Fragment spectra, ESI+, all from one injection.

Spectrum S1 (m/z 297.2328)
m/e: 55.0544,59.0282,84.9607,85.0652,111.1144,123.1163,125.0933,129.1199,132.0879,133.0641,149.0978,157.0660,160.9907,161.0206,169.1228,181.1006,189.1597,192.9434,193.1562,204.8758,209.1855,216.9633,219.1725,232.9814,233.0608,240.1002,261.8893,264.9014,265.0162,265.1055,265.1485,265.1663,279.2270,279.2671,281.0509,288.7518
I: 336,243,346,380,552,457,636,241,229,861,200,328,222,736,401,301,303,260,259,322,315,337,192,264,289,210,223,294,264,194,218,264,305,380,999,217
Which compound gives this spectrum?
No confident match or formula. RT 15.0 min.

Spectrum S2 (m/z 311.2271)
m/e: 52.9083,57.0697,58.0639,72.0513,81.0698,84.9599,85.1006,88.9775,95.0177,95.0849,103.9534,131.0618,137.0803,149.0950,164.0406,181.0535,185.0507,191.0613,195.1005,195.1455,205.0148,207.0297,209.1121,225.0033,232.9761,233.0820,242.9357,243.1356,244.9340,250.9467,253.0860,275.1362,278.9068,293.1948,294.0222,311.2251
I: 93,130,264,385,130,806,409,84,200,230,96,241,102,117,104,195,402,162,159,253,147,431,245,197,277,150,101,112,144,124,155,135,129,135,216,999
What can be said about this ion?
No confident match or formula. RT 15.0 min.

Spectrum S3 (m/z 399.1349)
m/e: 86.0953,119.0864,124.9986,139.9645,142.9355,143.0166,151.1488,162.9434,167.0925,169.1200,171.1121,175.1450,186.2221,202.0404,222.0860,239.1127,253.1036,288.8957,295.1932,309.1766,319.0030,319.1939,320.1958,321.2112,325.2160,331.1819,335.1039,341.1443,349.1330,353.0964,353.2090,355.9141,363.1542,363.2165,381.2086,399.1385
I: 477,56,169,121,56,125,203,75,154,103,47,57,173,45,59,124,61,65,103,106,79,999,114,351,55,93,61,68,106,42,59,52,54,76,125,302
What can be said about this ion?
Unassigned. RT 15.1 min.

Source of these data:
Organism or sample type: Mus musculus
Instrument: 6545 Q-TOF LC/MS
Study design: Bronchoalveolar lavage fluid from mice with or without induced acute respiratory distress syndrome (ARDS) was profiled by untargeted metabolomics. ARDS mice were treated with engineered extracellular vesicles carrying IL10 or IL4, compared with LPS-only and sham groups and healthy controls.
Preparation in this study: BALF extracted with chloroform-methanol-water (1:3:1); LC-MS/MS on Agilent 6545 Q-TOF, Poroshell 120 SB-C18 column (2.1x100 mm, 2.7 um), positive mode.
Sample metadata: treatment: untreated; material: bronchoalveolar lavage fluid; health: healthy; extract: chloroform-methanol-water (1:3:1); latitude and longitude as deposited: 40.00 N, 83.02 W
Data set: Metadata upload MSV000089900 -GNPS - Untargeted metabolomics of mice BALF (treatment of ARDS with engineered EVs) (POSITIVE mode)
